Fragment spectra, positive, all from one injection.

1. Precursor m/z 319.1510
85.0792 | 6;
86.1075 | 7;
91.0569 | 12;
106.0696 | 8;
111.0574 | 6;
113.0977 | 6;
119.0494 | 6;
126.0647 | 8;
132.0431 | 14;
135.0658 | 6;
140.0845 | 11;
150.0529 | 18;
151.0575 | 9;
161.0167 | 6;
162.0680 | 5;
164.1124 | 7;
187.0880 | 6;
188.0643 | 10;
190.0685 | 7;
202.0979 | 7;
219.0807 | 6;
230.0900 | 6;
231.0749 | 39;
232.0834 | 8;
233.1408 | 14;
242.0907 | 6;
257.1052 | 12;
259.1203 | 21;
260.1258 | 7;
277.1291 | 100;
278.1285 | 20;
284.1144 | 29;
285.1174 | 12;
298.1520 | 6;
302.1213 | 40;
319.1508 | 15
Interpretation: Ion formula probably C14H19N6O3+. This scan alone may not settle the call. tR 253 s.
Fragment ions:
- 119.0494 = C8H7O+
- 132.0431 = C6H4N4+•
- 135.0658 = C6H7N4+
- 150.0529 = C6H6N4O+•
- 202.0979 = C11H12N3O+
- 232.0834 = C10H10N5O2+ (loss of C4H9NO)
- 233.1408 = C12H17N4O+ (loss of C2H2N2O2)
- 277.1291 = C13H17N4O3+ (loss of CH2N2)
- 284.1144 = C14H14N5O2+ (loss of H2O + NH3)
- 319.1508 = C14H19N6O3+ (precursor)

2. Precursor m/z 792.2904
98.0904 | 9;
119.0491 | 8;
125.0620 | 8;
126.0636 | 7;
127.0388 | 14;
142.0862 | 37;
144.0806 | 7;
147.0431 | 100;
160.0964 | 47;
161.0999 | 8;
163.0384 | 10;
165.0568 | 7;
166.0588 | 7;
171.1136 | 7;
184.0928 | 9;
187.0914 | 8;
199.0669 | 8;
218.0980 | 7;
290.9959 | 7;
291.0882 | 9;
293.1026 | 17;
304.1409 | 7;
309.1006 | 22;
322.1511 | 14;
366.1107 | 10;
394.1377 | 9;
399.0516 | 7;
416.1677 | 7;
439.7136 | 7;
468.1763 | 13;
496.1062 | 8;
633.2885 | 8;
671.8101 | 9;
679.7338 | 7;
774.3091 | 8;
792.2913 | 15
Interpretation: Ion formula probably C34H50NO20+. tR 253 s.
Fragment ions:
- 119.0491 = C8H7O+
- 127.0388 = C6H7O3+
- 147.0431 = C9H7O2+
- 160.0964 = C7H14NO3+
- 163.0384 = C9H7O3+
- 293.1026 = C15H17O6+
- 309.1006 = C18H15NO4+•
- 322.1511 = C13H24NO8+
- 366.1107 = C24H16NO3+
- 496.1062 = C21H22NO13+
- 633.2885 = C33H45O12+
- 792.2913 = C34H50NO20+ (precursor)

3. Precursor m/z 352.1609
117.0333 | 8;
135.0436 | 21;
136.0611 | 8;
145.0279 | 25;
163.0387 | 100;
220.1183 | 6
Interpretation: Formula: undetermined. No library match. tR 254 s.

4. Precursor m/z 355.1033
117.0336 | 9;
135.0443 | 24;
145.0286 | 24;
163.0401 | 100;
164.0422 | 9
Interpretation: Composition C16H19O9+; not identified further. This scan alone may not settle the call. tR 255 s.

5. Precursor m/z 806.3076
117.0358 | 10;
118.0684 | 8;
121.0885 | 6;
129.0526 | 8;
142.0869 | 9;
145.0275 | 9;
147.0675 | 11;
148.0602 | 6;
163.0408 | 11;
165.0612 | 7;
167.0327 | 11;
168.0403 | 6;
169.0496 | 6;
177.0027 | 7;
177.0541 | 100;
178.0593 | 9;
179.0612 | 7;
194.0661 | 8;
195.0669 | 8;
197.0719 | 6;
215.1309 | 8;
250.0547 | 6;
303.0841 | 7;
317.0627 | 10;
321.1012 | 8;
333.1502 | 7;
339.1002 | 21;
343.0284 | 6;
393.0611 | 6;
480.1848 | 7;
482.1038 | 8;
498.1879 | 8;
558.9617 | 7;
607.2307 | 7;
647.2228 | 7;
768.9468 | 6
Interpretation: Small ions: 142.0869 C7H12NO2+. Formula: undetermined. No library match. tR 262 s.

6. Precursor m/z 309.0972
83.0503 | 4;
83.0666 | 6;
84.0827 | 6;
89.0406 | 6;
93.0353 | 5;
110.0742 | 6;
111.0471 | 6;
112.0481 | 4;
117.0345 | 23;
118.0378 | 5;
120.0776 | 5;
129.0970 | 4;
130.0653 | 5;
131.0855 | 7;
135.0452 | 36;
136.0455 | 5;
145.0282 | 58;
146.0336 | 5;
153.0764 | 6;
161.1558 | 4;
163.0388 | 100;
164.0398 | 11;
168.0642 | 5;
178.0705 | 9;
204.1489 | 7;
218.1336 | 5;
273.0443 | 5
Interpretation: Composition C15H17O7+; not identified further. This scan alone may not settle the call. tR 263 s.
Fragment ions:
- 131.0855 = C10H11+
- 145.0282 = C9H5O2+
- 163.0388 = C9H7O3+

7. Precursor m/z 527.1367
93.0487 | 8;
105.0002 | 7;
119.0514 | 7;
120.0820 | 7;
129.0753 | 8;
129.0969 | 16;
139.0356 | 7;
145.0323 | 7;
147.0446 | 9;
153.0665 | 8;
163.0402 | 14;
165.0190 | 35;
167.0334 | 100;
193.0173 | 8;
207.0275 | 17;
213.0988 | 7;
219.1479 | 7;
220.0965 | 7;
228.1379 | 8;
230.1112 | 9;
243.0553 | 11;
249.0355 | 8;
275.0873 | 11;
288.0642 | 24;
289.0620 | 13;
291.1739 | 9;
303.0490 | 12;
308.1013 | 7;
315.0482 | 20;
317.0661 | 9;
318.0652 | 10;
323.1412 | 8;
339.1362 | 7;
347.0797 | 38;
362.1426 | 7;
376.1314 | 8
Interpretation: Ion formula probably C23H27O14+. This scan alone may not settle the call. tR 264 s.
Fragment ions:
- 147.0446 = C9H7O2+
- 165.0190 = C8H5O4+
- 167.0334 = C8H7O4+
- 207.0275 = C10H7O5+
- 288.0642 = C15H12O6+•
- 303.0490 = C15H11O7+
- 315.0482 = C16H11O7+
- 317.0661 = C16H13O7+
- 347.0797 = C10H19O13+

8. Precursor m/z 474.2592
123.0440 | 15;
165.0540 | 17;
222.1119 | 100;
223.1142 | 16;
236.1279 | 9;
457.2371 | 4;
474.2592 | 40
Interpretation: [M+H]+ of C25H35N3O6, probably Di-dihydrocaffeoyl spermidine, O=C(CCc1ccc(O)c(O)c1)NCCCCNCCCNC(=O)CCc1ccc(O)c(O)c1. Class: Phenols. tR 267 s.
Fragment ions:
- 123.0440 = C7H7O2+ (piece *Cc1ccc(O)c(O)c1)
- 165.0540 = C9H9O3+ (piece *C(=O)CCc1ccc(O)c(O)c1)
- 222.1119 = C12H16NO3+ (piece *CCCNC(=O)CCc1ccc(O)c(O)c1)
- 236.1279 = C13H18NO3+ (piece *CCCCNC(=O)CCc1ccc(O)c(O)c1)
- 474.2592 = C25H36N3O6+ (precursor)
Chance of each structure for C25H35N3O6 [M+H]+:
- Di-dihydrocaffeoyl spermidine, O=C(CCc1ccc(O)c(O)c1)NCCCCNCCCNC(=O)CCc1ccc(O)c(O)c1: 0.80
- NCCCCN(CCCNC(=O)CCc1ccc(O)c(O)c1)C(=O)CCc1ccc(O)c(O)c1: 0.06
- NCCCNCCCCN(C(=O)CCc1ccc(O)c(O)c1)C(=O)CCc1ccc(O)c(O)c1: 0.03
- NCCCN(CCCCNC(=O)CCc1ccc(O)c(O)c1)C(=O)CCc1ccc(O)c(O)c1: 0.03
- something else: 0.08

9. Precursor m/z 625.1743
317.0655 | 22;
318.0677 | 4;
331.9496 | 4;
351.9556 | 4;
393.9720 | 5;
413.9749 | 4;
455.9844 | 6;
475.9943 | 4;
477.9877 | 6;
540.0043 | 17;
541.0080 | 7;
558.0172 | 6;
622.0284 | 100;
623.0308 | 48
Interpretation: Composition C28H33O16+; not identified further. Some main peaks are unassigned, so the spectrum may be mixed. tR 267 s.

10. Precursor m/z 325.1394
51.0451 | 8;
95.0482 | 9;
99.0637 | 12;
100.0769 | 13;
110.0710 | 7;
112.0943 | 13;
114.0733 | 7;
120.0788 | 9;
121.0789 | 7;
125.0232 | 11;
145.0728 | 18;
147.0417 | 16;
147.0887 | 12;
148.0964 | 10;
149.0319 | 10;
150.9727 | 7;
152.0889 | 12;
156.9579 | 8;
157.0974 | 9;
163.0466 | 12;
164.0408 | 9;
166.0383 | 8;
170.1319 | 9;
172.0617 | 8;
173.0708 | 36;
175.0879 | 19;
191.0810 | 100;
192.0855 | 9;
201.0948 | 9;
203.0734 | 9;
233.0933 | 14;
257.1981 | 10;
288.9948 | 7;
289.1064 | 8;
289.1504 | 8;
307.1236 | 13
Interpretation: C15H21N2O6+; most likely C15H20N2O6 as [M+H]+. No structure assigned. tR 268 s.
Fragment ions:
- 95.0482 = C6H7O+
- 125.0232 = C6H5O3+
- 148.0964 = C6H14NO3+
- 157.0974 = C7H13N2O2+
- 173.0708 = C10H9N2O+
- 191.0810 = C10H11N2O2+
Chance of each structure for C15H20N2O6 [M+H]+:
- Quinoxalinedione + 2Methyl +, Cc1cc2[nH]c(=O)c(=O)n(CC(O)C(O)C(O)CO)c2cc1C: 0.44
- Cc1cc2[nH]c(=O)c(=O)n(C(O)C(O)C(O)CCO)c2cc1C (in silico): 0.08
- something else: 0.48

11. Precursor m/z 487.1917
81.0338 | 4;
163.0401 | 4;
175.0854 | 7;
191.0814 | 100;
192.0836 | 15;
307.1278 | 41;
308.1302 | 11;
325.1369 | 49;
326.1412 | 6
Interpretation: C21H31N2O11+; most likely C21H30N2O11 as [M+H]+. No structure assigned. tR 268 s.
Fragment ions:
- 81.0338 = C5H5O+
- 175.0854 = C10H11N2O+
- 191.0814 = C10H11N2O2+
- 307.1278 = C15H19N2O5+

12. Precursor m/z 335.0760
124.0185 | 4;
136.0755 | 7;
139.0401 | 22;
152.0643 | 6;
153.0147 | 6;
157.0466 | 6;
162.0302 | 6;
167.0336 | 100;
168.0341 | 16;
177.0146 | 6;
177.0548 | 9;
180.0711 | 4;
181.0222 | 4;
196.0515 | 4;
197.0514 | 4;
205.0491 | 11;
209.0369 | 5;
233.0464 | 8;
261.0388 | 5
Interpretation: Composition C16H15O8+; not identified further. This scan alone may not settle the call. tR 269 s.
Fragment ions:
- 167.0336 = C8H7O4+
- 177.0548 = C10H9O3+
- 205.0491 = C11H9O4+
- 261.0388 = C13H9O6+ (loss of C3H6O2)
Chance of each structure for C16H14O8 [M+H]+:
- Cc1c(O)cc2c(c1O)C(=O)C(O)C(c1cc(O)c(O)c(O)c1)O2: 0.12
- O=COc1c(O)cc(C2Oc3cc(O)cc(O)c3CC2O)cc1O: 0.08
- something else: 0.80

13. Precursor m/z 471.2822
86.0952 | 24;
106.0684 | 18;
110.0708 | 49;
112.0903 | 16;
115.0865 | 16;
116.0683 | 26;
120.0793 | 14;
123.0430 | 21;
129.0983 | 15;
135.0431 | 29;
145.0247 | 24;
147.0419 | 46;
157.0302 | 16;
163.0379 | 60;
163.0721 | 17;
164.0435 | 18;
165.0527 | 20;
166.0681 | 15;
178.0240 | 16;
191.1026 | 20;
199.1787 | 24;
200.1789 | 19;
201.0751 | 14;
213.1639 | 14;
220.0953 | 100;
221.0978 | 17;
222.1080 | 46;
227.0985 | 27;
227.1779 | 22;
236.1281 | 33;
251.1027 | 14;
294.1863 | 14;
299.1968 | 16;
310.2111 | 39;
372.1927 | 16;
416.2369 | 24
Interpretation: Small ions: 115.0865 C5H11N2O+, 110.0708 C5H8N3+. Formula: undetermined. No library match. tR 274 s.

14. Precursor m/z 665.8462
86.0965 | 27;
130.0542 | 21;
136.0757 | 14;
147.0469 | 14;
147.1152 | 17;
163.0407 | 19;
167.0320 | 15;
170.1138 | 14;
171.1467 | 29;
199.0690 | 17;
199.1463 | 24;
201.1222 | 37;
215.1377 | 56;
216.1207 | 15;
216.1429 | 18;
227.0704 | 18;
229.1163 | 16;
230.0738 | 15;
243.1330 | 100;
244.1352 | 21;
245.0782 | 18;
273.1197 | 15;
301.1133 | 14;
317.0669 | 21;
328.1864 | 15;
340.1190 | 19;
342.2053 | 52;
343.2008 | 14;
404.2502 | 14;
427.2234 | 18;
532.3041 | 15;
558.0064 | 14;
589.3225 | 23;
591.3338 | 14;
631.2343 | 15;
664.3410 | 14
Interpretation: Small ions: 86.0965 C5H12N+. Formula: undetermined. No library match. tR 276 s.

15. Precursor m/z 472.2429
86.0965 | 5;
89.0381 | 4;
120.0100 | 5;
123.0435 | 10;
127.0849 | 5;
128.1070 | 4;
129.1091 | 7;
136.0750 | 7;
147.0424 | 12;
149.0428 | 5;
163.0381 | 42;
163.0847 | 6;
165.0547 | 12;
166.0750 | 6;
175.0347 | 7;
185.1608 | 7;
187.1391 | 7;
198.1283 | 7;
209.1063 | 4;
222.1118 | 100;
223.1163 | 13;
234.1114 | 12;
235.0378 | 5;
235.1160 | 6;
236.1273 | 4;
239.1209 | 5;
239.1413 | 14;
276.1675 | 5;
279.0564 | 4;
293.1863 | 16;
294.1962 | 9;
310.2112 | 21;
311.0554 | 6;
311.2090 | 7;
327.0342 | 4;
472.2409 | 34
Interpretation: Tentatively O=C(C=Cc1ccc(O)c(O)c1)NCCCCNCCCNC(=O)CCc1ccc(O)c(O)c1 (C25H33N3O6, [M+H]+). Class: Phenols. tR 277 s.
Fragment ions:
- 86.0965 = C5H12N+
- 89.0381 = C7H5+
- 123.0435 = C7H7O2+
- 128.1070 = C7H14NO+
- 136.0750 = C8H10NO+
- 147.0424 = C7H5N3O+•
- 163.0381 = C9H7O3+
- 165.0547 = C9H9O3+
- 175.0347 = C5H7N2O5+
- 198.1283 = C14H16N+
- 209.1063 = C14H13N2+
- 222.1118 = C12H16NO3+
- 234.1114 = C13H16NO3+
- 236.1273 = C13H18NO3+
- 239.1413 = C15H17N3+•
- 293.1863 = C16H25N2O3+
- 294.1962 = C19H24N3+
- 310.2112 = C16H28N3O3+
- 472.2409 = C25H34N3O6+ (precursor)
Chance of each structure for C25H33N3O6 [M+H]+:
- O=C(C=Cc1ccc(O)c(O)c1)NCCCCNCCCNC(=O)CCc1ccc(O)c(O)c1: 0.57
- something else: 0.43

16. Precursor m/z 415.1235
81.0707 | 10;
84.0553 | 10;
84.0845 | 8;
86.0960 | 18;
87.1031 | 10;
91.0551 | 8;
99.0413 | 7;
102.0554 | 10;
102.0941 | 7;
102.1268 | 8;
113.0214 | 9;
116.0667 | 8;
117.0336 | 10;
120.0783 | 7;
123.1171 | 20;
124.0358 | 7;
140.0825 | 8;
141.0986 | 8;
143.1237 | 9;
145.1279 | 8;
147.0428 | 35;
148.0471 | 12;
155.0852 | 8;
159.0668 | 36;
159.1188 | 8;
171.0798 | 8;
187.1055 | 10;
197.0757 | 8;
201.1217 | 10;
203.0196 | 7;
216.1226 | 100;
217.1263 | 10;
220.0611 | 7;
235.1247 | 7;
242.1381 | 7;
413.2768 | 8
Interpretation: Small ions: 155.0852 C12H11+, 123.1171 C9H15+, 102.1268 C6H16N+, 102.0554 C4H8NO2+, 91.0551 C7H7+, 86.0960 C5H12N+, 84.0553 C3H6N3+, 81.0707 C6H9+. Formula: undetermined. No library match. tR 280 s.

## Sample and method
Source: Solanum tuberosum
Instrument: maXis Impact
Preparation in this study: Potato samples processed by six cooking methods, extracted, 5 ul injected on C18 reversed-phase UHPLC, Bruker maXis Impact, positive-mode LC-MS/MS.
Method: C18 reversed-phase, positive polarity, maXis Impact
Material: potato tuber
Flesh color: Purple
Strain: All Blue
Treatment: raw (unprocessed)
Data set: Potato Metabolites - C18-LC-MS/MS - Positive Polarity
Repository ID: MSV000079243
